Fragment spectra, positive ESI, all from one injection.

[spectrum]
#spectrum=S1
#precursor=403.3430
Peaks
385.330 1.00 <C23H45O4+ loss of H2O>; 385.290 0.02; 384.075 0.04; 368.343 0.03; 342.952 0.08;
342.927 0.03; 341.362 0.03; 329.156 0.02; 284.265 0.16; 163.150 0.02;
137.133 0.02; 102.136 0.03; 101.060 0.04; 95.085 0.03; 71.087 0.02;
71.049 0.05 <C4H7O+>; 57.072 0.02
ID: Likely formula C23H46O5 ([M+H]+, ion C23H47O5+). (p = 0.85). RT 3.5 min.
Chance of each structure for C23H46O5 [M+H]+: [3-hydroxy-2,2-bis(hydroxymethyl)propyl] octadecanoate, CCCCCCCCCCCCCCCCCC(=O)OCC(CO)(CO)CO, p=7% | [2-hydroxy-3-(2-hydroxyethoxy)propyl] octadecanoate, CCCCCCCCCCCCCCCCCC(=O)OCC(O)COCCO, p=6% | not listed, p=87%

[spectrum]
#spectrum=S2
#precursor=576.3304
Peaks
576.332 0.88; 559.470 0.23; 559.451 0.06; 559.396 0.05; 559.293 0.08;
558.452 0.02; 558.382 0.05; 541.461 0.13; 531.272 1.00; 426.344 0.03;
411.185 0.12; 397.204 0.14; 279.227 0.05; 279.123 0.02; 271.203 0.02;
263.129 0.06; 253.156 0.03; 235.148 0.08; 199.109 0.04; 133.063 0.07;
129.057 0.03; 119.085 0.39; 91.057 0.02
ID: Neutral losses: C2H7N to 531.272. Low-mass fragments fit 119.085 C9H11+. Formula: undetermined. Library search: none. RT 3.6 min.

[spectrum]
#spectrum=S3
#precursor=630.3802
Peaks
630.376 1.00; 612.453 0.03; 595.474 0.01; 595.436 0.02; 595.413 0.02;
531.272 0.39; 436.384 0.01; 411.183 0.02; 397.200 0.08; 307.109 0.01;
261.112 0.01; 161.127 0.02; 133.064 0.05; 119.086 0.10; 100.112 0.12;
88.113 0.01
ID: Low-mass fragments fit 119.086 C9H11+, 100.112 C6H14N+. Formula: undetermined. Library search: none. RT 3.6 min.

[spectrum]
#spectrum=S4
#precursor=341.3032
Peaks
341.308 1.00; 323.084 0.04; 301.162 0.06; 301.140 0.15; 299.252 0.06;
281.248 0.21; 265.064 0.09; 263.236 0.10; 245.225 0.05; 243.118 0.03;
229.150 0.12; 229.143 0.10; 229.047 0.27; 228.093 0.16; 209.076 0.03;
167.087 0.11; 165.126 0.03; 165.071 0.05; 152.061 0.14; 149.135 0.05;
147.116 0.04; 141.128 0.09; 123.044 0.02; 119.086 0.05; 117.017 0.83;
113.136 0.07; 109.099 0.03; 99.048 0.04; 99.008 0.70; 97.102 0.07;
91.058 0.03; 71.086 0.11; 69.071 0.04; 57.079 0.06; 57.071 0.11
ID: Low-mass fragments fit 141.128 C9H17O+, 119.086 C9H11+, 99.008 C4H3O3+, 97.102 C7H13+, 71.086 C5H11+, 57.071 C4H9+. Formula: undetermined. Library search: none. RT 3.5 min.

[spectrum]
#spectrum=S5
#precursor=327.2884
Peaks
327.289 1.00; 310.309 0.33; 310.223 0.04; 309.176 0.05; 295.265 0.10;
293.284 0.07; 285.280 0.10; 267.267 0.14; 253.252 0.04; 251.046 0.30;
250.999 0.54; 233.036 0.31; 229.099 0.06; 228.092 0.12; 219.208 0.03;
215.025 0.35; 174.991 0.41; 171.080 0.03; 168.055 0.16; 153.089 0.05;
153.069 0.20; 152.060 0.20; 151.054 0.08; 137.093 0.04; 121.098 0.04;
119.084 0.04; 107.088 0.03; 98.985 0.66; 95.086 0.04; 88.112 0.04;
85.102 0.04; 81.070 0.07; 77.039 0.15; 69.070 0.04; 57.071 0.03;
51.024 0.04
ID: Neutral losses: C2H4O2 to 267.267. Low-mass fragments fit 95.086 C7H11+, 88.112 C5H14N+, 85.102 C6H13+, 81.070 C6H9+, 77.039 C6H5+, 69.070 C5H9+. Formula: undetermined. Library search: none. RT 3.7 min.

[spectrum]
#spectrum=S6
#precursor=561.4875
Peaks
561.485 1.00 <precursor>; 559.566 0.01; 543.474 0.21 <C36H63O3+ loss of H2O>; 527.907 0.03; 525.462 0.09 <C36H61O2+ loss of 2 H2O>;
515.483 0.02 <C35H63O2+ loss of CH2O2>; 501.316 0.03; 497.466 0.05; 445.383 0.07 <C33H49+>; 307.258 0.02;
259.238 0.01; 251.190 0.02; 237.160 0.01; 95.093 0.01; 83.089 0.01;
67.054 0.01 <C5H7+>
ID: Best ion formula, uncertain: C36H65O4+. (p = 0.80). RT 3.6 min.

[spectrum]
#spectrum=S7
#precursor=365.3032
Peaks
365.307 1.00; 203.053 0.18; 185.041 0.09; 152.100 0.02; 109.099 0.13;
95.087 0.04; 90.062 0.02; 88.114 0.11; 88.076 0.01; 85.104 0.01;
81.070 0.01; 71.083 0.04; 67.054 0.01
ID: Low-mass fragments fit 81.070 C6H9+, 67.054 C5H7+. Formula: undetermined. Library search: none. RT 3.6 min.

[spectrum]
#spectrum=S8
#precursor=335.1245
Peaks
335.125 1.00 <precursor>; 289.176 0.02; 149.023 0.02 <C8H5O3+>; 123.116 0.02 <C9H15+>; 67.055 0.02 <C5H7+>
ID: Likely Benzyl butyl phthalate, CCCCOC(=O)c1ccccc1C(=O)OCc1ccccc1 or a close isomer (C19H20O4, [M+Na]+). Another ion of the same compound would help confirm this. (p = 0.75). RT 3.6 min.

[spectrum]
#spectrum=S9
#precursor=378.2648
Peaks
378.264 0.15 <precursor>; 361.327 0.12; 360.334 0.02; 318.976 0.06; 274.977 0.11;
258.941 0.13; 257.967 0.14; 256.963 0.26; 214.951 0.10; 151.094 0.02;
149.025 0.03; 100.113 1.00 <C6H14N+>; 95.086 0.02; 83.085 0.19 <C6H11+>
ID: Likely formula C22H35NO4 ([M+H]+, ion C22H36NO4+). (p = 0.83). RT 3.6 min.

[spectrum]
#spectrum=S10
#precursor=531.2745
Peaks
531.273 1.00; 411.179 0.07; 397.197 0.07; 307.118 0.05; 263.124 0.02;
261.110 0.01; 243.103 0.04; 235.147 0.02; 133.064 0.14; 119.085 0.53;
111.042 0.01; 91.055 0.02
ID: Low-mass fragments fit 119.085 C9H11+. Tentative formulas, best first: C28H44NaO6S+ (97% of fragment height). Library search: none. RT 3.6 min.

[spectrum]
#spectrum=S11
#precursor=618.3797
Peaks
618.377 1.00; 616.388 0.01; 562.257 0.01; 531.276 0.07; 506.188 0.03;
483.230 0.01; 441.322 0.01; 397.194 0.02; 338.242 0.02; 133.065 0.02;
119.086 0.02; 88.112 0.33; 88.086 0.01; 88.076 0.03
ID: Low-mass fragments fit 119.086 C9H11+, 88.112 C5H14N+, 88.076 C4H10NO+. Formula: undetermined. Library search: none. RT 3.6 min.

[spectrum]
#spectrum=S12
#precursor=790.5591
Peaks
790.557 1.00 <precursor>; 788.028 0.01; 772.548 0.15 <C42H79NO9P+ loss of H2O>; 690.465 0.01 <C36H69NO9P+>; 650.438 0.01 <C33H65NO9P+>;
184.072 0.20 <C5H15NO4P+>
ID: Best ion formula, uncertain: C42H81NO10P+. (p = 0.90). RT 3.6 min.

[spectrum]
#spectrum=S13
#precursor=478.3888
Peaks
478.389 0.31 <precursor>; 88.113 1.00 <C5H14N+>; 88.076 0.10 <C4H10NO+>
ID: Best ion formula, uncertain: C29H52NO4+. (p = 0.74). RT 3.6 min.

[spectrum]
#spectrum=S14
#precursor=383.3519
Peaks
383.351 1.00 <precursor>; 366.341 0.02; 365.339 0.23 <C24H45O2+ loss of H2O>; 365.312 0.04; 351.341 0.02;
341.239 0.02; 323.295 0.05 <C21H39O2+ loss of C3H8O>; 323.224 0.08; 322.987 0.03; 302.156 0.02;
301.141 0.61; 288.927 0.03; 239.236 0.08 <C16H31O+>; 218.947 0.02; 151.146 0.03;
137.130 0.02; 133.103 0.02; 127.111 0.24 <C8H15O+>; 123.117 0.02; 109.101 0.83 <C8H13+>;
95.085 0.03; 81.070 0.03; 71.090 0.02; 67.055 0.08 <C5H7+>; 57.072 0.04;
55.056 0.02
ID: Best ion formula, uncertain: C24H47O3+. (p = 0.81). RT 3.7 min.
Chance of each structure for C24H46O3 [M+H]+: CCC=CCC(O)CCOC(=O)CCCCCCCCCCCCCCC (in silico), p=4% | 4-(oxolan-2-yl)butan-2-yl hexadecanoate, CCCCCCCCCCCCCCCC(=O)OC(C)CCC1CCCO1, p=4% | CCCCCCCCCCCCCCCC(=O)OC1CCC(C)OC1(C)C (in silico), p=3% | not listed, p=89%

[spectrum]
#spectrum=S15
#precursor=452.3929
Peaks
452.397 1.00 <precursor>; 435.367 0.35 <C24H51O6+ loss of NH3>; 417.339 0.10; 392.900 0.07; 239.149 0.51 <C10H23O6+>;
195.120 0.04; 151.097 0.05 <C6H15O4+>; 133.097 0.03; 133.085 0.12; 89.061 0.08;
88.112 0.02
ID: [M+NH4]+ of C24H50O6; a weak lead is CCCCCCCCCCCCCCOCCOCCOCCOCCOCCO or something close to it. Likely class: Organooxygen compounds. (p = 0.51). RT 3.5 min.
Chance of each structure for C24H50O6 [M+NH4]+: CCCCCCCCCCCCCCOCCOCCOCCOCCOCCO, p=43% | CCCCCCCCCCCCC(C)OCCOCCOCCOCCOCCO (in silico), p=5% | not listed, p=52%

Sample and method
Preparation in this study: Serum lipid extraction.
Run details: run type: pooled QC; method: LC-QTOF positive mode
Dataset: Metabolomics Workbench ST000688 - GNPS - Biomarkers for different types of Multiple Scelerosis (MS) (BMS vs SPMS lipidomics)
